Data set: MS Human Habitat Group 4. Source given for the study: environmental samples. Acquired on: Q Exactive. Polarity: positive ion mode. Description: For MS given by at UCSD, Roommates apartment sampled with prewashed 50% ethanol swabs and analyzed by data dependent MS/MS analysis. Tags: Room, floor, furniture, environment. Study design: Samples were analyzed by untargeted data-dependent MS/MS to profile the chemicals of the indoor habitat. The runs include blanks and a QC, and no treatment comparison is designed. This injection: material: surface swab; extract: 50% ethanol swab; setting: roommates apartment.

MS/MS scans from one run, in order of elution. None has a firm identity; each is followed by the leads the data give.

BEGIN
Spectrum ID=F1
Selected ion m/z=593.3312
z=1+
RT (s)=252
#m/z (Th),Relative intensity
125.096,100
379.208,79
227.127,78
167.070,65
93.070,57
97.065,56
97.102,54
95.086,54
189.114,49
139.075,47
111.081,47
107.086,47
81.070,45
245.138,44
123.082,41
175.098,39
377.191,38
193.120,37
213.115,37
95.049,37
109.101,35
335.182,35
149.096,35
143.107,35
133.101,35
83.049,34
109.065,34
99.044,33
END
Small ions: 149.096 C10H13O+, 143.107 C8H15O2+, 133.101 C10H13+, 111.081 C7H11O+, 109.101 C8H13+, 109.065 C7H9O+, 107.086 C8H11+, 99.044 C5H7O2+, 97.102 C7H13+, 97.065 C6H9O+, 95.086 C7H11+, 95.049 C6H7O+, 93.070 C7H9+, 83.049 C5H7O+, 81.070 C6H9+.

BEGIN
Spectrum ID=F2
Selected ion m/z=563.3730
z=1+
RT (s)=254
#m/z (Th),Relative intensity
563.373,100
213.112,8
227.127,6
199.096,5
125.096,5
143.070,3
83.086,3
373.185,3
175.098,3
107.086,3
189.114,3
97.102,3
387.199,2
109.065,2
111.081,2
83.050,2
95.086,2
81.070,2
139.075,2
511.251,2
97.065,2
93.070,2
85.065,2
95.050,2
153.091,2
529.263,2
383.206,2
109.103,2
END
Ion formula probably C27H56NaO10+. This ion alone may not settle the call. (p = 0.57).
Peaks:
- 81.070 C6H9+
- 83.050 C5H7O+
- 83.086 C6H11+
- 85.065 C5H9O+
- 93.070 C7H9+
- 95.050 C6H7O+
- 95.086 C7H11+
- 97.065 C6H9O+
- 97.102 C7H13+
- 107.086 C8H11+
- 109.065 C7H9O+
- 111.081 C7H11O+
- 139.075 C8H11O2+
- 143.070 C7H11O3+
- 153.091 C9H13O2+
- 199.096 C10H15O4+
- 213.112 C11H17O4+
- 227.127 C12H19O4+
- 563.373 precursor

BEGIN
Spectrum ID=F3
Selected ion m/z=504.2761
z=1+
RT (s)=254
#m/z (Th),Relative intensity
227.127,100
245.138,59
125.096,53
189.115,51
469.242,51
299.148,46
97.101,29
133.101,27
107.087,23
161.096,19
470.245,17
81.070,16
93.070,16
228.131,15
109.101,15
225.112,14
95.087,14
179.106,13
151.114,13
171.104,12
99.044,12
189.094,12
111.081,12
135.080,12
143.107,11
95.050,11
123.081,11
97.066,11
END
Small ions: 143.107 C8H15O2+, 135.080 C9H11O+, 133.101 C10H13+, 111.081 C7H11O+, 109.101 C8H13+, 99.044 C5H7O2+, 97.101 C7H13+, 95.050 C6H7O+, 93.070 C7H9+, 81.070 C6H9+.

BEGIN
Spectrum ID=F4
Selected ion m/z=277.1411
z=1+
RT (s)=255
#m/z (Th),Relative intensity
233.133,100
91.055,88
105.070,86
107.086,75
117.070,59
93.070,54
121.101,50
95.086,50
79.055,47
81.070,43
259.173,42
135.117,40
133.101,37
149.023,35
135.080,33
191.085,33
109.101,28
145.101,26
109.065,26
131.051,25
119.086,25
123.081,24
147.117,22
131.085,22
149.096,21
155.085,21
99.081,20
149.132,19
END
Small ions: 149.132 C11H17+, 149.096 C10H13O+, 147.117 C11H15+, 135.117 C10H15+, 135.080 C9H11O+, 133.101 C10H13+, 121.101 C9H13+, 119.086 C9H11+, 109.101 C8H13+, 109.065 C7H9O+, 107.086 C8H11+, 105.070 C8H9+, 99.081 C6H11O+, 95.086 C7H11+, 93.070 C7H9+, 91.055 C7H7+, 81.070 C6H9+, 79.055 C6H7+. Possible markers: 91.055 (benzyl or tropylium).

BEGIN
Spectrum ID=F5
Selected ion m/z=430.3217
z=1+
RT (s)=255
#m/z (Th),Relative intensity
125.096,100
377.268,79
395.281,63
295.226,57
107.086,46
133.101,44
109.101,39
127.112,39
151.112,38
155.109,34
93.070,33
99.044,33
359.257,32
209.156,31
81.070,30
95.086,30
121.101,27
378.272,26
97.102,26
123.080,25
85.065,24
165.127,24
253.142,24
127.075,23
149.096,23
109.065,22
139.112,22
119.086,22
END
Small ions: 165.127 C11H17O+, 151.112 C10H15O+, 149.096 C10H13O+, 139.112 C9H15O+, 133.101 C10H13+, 127.112 C8H15O+, 127.075 C7H11O2+, 121.101 C9H13+, 119.086 C9H11+, 109.101 C8H13+, 109.065 C7H9O+, 107.086 C8H11+, 99.044 C5H7O2+, 97.102 C7H13+, 95.086 C7H11+, 93.070 C7H9+, 85.065 C5H9O+, 81.070 C6H9+.

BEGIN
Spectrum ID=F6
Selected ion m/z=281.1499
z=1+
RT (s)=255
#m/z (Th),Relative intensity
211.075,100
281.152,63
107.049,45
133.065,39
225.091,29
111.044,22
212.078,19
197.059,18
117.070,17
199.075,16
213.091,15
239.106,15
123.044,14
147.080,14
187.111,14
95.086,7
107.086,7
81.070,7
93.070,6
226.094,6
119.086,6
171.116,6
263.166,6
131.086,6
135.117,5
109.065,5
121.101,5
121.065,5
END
Tentative formulas, best first: C14H21N2O4+ (72% of fragment height). If right, neutral C14H20N2O4, [M+H]+. If C14H21N2O4+: peaks explained: 199.075 C13H11O2+, 187.111 C13H15O+, 171.116 C13H15+, 147.080 C10H11O+, 135.117 C10H15+, 133.065 C9H9O+, 131.086 C10H11+, 123.044 C7H7O2+, 121.101 C9H13+, 121.065 C8H9O+, 119.086 C9H11+, 117.070 C9H9+, 111.044 C6H7O2+, 109.065 C7H9O+, 107.086 C8H11+, 107.049 C7H7O+, 95.086 C7H11+, 93.070 C7H9+, 81.070 C6H9+.

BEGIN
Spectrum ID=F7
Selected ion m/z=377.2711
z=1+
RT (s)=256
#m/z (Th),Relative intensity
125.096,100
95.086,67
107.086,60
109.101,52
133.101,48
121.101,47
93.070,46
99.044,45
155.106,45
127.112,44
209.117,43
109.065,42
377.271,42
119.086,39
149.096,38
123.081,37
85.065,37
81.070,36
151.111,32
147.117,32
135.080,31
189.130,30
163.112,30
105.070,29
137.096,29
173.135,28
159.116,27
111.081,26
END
Tentative formulas, best first: C20H41O4S+ (95% of fragment height). If right, neutral C20H40O4S, [M+H]+. If C20H41O4S+: peaks explained: 189.130 C10H21OS+, 163.112 C11H15O+, 159.116 C12H15+, 155.106 C9H15O2+, 151.111 C10H15O+, 149.096 C10H13O+, 147.117 C11H15+, 137.096 C9H13O+, 135.080 C9H11O+, 133.101 C10H13+, 127.112 C8H15O+, 121.101 C9H13+, 119.086 C9H11+, 111.081 C7H11O+, 109.101 C8H13+, 109.065 C7H9O+, 107.086 C8H11+, 105.070 C8H9+, 99.044 C5H7O2+, 95.086 C7H11+, 93.070 C7H9+, 85.065 C5H9O+, 81.070 C6H9+.

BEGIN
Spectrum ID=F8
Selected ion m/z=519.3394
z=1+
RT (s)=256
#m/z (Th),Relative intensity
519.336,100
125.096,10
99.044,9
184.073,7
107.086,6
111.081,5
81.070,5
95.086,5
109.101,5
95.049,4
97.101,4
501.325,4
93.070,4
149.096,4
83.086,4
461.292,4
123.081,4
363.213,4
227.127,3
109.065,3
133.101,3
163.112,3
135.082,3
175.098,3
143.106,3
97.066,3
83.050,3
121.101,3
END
Small ions: 163.112 C11H15O+, 149.096 C10H13O+, 143.106 C8H15O2+, 133.101 C10H13+, 121.101 C9H13+, 111.081 C7H11O+, 109.101 C8H13+, 109.065 C7H9O+, 107.086 C8H11+, 99.044 C5H7O2+, 97.101 C7H13+, 95.086 C7H11+, 95.049 C6H7O+, 93.070 C7H9+, 83.086 C6H11+, 81.070 C6H9+.

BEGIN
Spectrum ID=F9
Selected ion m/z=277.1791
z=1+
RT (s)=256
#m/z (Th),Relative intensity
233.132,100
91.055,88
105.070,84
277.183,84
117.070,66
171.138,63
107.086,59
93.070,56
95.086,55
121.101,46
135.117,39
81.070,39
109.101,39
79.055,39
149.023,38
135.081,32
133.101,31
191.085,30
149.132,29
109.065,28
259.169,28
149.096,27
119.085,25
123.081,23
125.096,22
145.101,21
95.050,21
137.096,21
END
Precursor loses H2O to 259.169. Small ions: 149.132 C11H17+, 149.096 C10H13O+, 145.101 C11H13+, 137.096 C9H13O+, 135.117 C10H15+, 135.081 C9H11O+, 133.101 C10H13+, 121.101 C9H13+, 119.085 C9H11+, 117.070 C9H9+, 109.101 C8H13+, 109.065 C7H9O+, 107.086 C8H11+, 105.070 C8H9+, 95.086 C7H11+, 95.050 C6H7O+, 93.070 C7H9+, 91.055 C7H7+, 81.070 C6H9+, 79.055 C6H7+. Possible markers: 91.055 (benzyl or tropylium).

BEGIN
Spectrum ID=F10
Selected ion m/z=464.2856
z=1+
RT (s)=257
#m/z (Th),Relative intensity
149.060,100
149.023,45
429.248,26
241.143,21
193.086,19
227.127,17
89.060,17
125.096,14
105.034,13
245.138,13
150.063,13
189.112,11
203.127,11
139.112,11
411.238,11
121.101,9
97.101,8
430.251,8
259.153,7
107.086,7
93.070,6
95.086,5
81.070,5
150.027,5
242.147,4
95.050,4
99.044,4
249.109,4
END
Ion formula probably C22H42NO9+.
Peaks:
- 81.070 C6H9+
- 89.060 C4H9O2+
- 93.070 C7H9+
- 95.050 C6H7O+
- 95.086 C7H11+
- 97.101 C7H13+
- 105.034 C7H5O+
- 107.086 C8H11+
- 121.101 C9H13+
- 139.112 C9H15O+
- 149.023 C8H5O3+
- 149.060 C9H9O2+
- 189.112 C9H17O4+
- 193.086 C11H13O3+
- 203.127 C10H19O4+
- 227.127 C12H19O4+
- 241.143 C13H21O4+
- 245.138 C12H21O5+
- 259.153 C13H23O5+
- 411.238 C22H35O7+ (2 H2O + NH3 lost)
- 429.248 C22H37O8+ (H2O + NH3 lost)

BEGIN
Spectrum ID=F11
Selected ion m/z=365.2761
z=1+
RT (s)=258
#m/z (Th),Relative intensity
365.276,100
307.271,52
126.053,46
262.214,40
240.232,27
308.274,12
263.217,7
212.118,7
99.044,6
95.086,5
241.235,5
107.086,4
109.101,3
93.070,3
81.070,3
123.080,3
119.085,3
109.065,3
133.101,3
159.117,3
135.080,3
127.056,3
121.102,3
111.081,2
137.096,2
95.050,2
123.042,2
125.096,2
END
[M+Na]+ of C19H38N2O3; probably Lauramidopropyl betaine, CCCCCCCCCCCC(=O)NCCC[N+](C)(C)CC(=O)[O-] or a near isomer. (p = 0.84).
Peaks:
- 81.070 C6H9+
- 93.070 C7H9+
- 95.050 C6H7O+
- 95.086 C7H11+
- 99.044 C5H7O2+
- 107.086 C8H11+
- 109.065 C7H9O+
- 109.101 C8H13+
- 111.081 C7H11O+
- 119.085 C9H11+
- 121.102 C9H13+
- 123.042 C5H8NaO2+
- 126.053 C4H9NNaO2+
- 133.101 C10H13+
- 135.080 C9H11O+
- 137.096 C9H13O+
- 159.117 C12H15+
- 240.232 C15H30NO+ (C4H8NNaO2 lost)
- 262.214 C15H29NNaO+ (C4H9NO2 lost)
- 307.271 C17H36N2NaO+ (C2H2O2 lost)
- 365.276 precursor
Ranked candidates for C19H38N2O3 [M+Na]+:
- Lauramidopropyl betaine, CCCCCCCCCCCC(=O)NCCC[N+](C)(C)CC(=O)[O-] (0.84)
- something else (0.16)

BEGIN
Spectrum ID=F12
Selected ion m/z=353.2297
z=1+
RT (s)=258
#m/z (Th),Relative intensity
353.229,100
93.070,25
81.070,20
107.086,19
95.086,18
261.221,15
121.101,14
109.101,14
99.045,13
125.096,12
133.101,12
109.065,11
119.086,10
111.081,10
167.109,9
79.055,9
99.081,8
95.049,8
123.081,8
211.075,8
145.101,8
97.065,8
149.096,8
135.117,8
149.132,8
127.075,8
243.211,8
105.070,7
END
Tentative formulas, best first: C18H34NaO5+ (92% of fragment height). Small ions: 149.132 C11H17+, 149.096 C10H13O+, 145.101 C11H13+, 135.117 C10H15+, 133.101 C10H13+, 127.075 C7H11O2+, 121.101 C9H13+, 119.086 C9H11+, 111.081 C7H11O+, 109.101 C8H13+, 109.065 C7H9O+, 107.086 C8H11+, 105.070 C8H9+, 99.081 C6H11O+, 99.045 C5H7O2+, 97.065 C6H9O+, 95.086 C7H11+, 95.049 C6H7O+, 93.070 C7H9+, 81.070 C6H9+, 79.055 C6H7+.

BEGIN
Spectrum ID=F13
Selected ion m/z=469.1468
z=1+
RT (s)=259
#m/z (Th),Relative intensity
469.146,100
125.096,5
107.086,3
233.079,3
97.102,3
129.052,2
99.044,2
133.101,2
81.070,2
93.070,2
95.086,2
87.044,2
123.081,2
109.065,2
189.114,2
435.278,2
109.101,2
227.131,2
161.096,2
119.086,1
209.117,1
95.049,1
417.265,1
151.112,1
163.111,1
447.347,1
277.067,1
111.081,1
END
Ion formula probably C23H26NaO9+. (p = 0.67).
Peaks:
- 81.070 C6H9+
- 87.044 C4H7O2+
- 93.070 C7H9+
- 95.049 C6H7O+
- 95.086 C7H11+
- 97.102 C7H13+
- 99.044 C5H7O2+
- 107.086 C8H11+
- 109.065 C7H9O+
- 109.101 C8H13+
- 111.081 C7H11O+
- 119.086 C9H11+
- 129.052 C4H10NaO3+
- 133.101 C10H13+
- 151.112 C10H15O+
- 161.096 C11H13O+
- 163.111 C11H15O+
- 209.117 C12H17O3+
- 233.079 C11H14NaO4+
- 277.067 C12H14NaO6+ (C11H12O3 lost)
- 469.146 precursor

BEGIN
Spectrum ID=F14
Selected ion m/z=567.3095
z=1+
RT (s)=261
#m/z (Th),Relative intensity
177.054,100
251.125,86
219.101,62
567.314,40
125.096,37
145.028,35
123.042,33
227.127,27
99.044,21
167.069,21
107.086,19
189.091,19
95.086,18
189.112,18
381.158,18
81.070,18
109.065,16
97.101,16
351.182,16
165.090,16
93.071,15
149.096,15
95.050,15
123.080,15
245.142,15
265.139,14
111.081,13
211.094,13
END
Small ions: 149.096 C10H13O+, 111.081 C7H11O+, 109.065 C7H9O+, 107.086 C8H11+, 99.044 C5H7O2+, 97.101 C7H13+, 95.086 C7H11+, 95.050 C6H7O+, 81.070 C6H9+.

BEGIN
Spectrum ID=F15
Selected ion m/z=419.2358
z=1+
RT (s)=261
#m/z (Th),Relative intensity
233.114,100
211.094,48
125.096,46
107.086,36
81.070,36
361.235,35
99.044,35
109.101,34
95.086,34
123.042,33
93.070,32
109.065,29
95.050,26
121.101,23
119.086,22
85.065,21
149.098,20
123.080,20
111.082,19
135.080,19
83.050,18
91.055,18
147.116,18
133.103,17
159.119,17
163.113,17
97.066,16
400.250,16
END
Small ions: 147.116 C11H15+, 135.080 C9H11O+, 121.101 C9H13+, 119.086 C9H11+, 109.101 C8H13+, 109.065 C7H9O+, 107.086 C8H11+, 99.044 C5H7O2+, 95.086 C7H11+, 95.050 C6H7O+, 93.070 C7H9+, 91.055 C7H7+, 85.065 C5H9O+, 83.050 C5H7O+, 81.070 C6H9+. Possible markers: 91.055 (benzyl or tropylium).

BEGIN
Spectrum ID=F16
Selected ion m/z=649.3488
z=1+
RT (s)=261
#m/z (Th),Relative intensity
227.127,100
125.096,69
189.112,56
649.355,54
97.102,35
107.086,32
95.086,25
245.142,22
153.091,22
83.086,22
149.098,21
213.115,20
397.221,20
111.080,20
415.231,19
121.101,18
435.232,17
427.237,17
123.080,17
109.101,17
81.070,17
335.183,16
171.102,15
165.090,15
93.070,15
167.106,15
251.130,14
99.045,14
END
Small ions: 171.102 C9H15O3+, 121.101 C9H13+, 111.080 C7H11O+, 109.101 C8H13+, 107.086 C8H11+, 97.102 C7H13+, 95.086 C7H11+, 93.070 C7H9+, 83.086 C6H11+, 81.070 C6H9+.

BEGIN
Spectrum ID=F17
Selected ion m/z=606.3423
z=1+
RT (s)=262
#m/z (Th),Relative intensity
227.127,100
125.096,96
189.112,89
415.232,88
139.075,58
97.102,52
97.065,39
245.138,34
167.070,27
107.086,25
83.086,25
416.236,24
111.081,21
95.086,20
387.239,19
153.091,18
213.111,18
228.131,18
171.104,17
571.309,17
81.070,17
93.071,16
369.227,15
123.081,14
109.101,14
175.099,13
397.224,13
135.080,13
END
Small ions: 135.080 C9H11O+, 111.081 C7H11O+, 109.101 C8H13+, 107.086 C8H11+, 97.102 C7H13+, 97.065 C6H9O+, 95.086 C7H11+, 93.071 C7H9+, 83.086 C6H11+, 81.070 C6H9+.

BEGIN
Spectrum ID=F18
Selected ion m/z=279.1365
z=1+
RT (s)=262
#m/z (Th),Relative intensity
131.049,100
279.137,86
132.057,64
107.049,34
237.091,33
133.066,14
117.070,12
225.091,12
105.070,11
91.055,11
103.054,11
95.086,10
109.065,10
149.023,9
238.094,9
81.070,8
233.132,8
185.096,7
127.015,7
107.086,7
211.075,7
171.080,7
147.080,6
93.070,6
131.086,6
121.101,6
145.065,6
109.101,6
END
Ion formula probably C19H19O2+. (p = 0.68).
Peaks:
- 81.070 C6H9+ (C13H10O2 lost)
- 91.055 C7H7+ (C12H12O2 lost)
- 93.070 C7H9+ (C12H10O2 lost)
- 95.086 C7H11+ (C12H8O2 lost)
- 103.054 C8H7+ (C11H12O2 lost)
- 105.070 C8H9+ (C11H10O2 lost)
- 107.049 C7H7O+ (C12H12O lost)
- 107.086 C8H11+ (C11H8O2 lost)
- 109.065 C7H9O+ (C12H10O lost)
- 109.101 C8H13+ (C11H6O2 lost)
- 117.070 C9H9+ (C10H10O2 lost)
- 121.101 C9H13+ (C10H6O2 lost)
- 131.049 C9H7O+ (C10H12O lost)
- 131.086 C10H11+ (C9H8O2 lost)
- 132.057 C9H8O+•
- 133.066 C9H9O+ (C10H10O lost)
- 145.065 C10H9O+ (C9H10O lost)
- 147.080 C10H11O+ (C9H8O lost)
- 171.080 C12H11O+ (C7H8O lost)
- 185.096 C13H13O+ (C6H6O lost)
- 211.075 C14H11O2+ (C5H8 lost)
- 225.091 C15H13O2+ (C4H6 lost)
- 233.132 C18H17+ (CH2O2 lost)
- 237.091 C16H13O2+ (C3H6 lost)
- 279.137 precursor

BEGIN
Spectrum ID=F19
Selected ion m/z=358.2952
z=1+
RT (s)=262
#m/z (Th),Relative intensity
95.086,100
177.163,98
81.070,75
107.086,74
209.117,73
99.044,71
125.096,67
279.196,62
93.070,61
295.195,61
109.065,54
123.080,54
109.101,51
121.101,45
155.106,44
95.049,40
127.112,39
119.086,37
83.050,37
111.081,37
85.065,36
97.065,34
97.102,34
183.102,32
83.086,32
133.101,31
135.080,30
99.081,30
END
Ion C20H40NO4+, likely [M+NH4]+ of C20H36O4; structure open. (p = 0.75).
Peaks:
- 81.070 C6H9+
- 83.050 C5H7O+
- 83.086 C6H11+
- 85.065 C5H9O+
- 93.070 C7H9+
- 95.049 C6H7O+
- 95.086 C7H11+
- 97.065 C6H9O+
- 97.102 C7H13+
- 99.044 C5H7O2+
- 99.081 C6H11O+
- 107.086 C8H11+
- 109.065 C7H9O+
- 109.101 C8H13+
- 111.081 C7H11O+
- 119.086 C9H11+
- 121.101 C9H13+
- 127.112 C8H15O+
- 133.101 C10H13+
- 135.080 C9H11O+
- 155.106 C9H15O2+
- 177.163 C13H21+ (C7H19NO4 lost)
- 183.102 C10H15O3+ (C10H25NO lost)
